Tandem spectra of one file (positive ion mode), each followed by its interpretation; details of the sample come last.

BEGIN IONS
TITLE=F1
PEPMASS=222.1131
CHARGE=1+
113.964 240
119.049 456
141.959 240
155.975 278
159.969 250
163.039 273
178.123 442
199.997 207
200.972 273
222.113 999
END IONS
Composition C12H16NO3+; not identified further. RT 107 s.

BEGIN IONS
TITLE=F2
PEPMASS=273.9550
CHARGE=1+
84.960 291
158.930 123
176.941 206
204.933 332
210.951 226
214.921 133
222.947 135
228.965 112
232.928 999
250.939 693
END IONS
Likely inorganic or metal-containing ion. Estimated probability 0.80. RT 109 s.

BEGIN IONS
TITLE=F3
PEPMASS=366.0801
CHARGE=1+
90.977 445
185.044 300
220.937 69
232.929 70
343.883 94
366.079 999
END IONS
Composition C14H17NNaO9+; not identified further. This scan alone may not settle the call. RT 110 s.

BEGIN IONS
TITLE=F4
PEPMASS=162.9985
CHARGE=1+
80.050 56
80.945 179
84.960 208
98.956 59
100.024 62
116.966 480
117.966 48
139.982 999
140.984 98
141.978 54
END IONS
Likely inorganic or metal-containing ion. Estimated probability 0.80. RT 113 s.

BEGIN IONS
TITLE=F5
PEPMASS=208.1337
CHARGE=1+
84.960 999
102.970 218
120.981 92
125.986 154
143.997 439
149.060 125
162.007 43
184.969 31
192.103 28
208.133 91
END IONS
Tentative composition C12H18NO2+. Some main peaks are unassigned, so the spectrum may be mixed. RT 116 s.

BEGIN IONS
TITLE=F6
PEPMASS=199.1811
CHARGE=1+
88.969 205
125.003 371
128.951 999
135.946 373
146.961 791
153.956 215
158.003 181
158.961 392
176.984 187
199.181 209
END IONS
Tentative composition C11H23N2O+. This spectrum alone may not be enough to confirm it. Some main peaks are unassigned, so the spectrum may be mixed. RT 116 s.

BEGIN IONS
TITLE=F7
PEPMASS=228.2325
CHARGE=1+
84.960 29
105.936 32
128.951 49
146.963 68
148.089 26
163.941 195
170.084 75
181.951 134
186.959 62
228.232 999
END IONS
Likely inorganic or metal-containing ion. Estimated probability 0.80. RT 116 s.

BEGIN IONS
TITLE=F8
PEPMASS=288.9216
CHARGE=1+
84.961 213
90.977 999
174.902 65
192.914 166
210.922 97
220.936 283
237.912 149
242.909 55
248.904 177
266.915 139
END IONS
Likely inorganic or metal-containing ion. Estimated probability 0.80. RT 118 s.

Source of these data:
Species: Zea mays
Instrument: Q-Exactive
Preparation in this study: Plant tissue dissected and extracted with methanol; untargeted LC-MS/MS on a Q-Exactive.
Run details: extract: methanol; treatment: untreated control; material: corn plant tissue
Study: Corn-Bacillus Interaction V
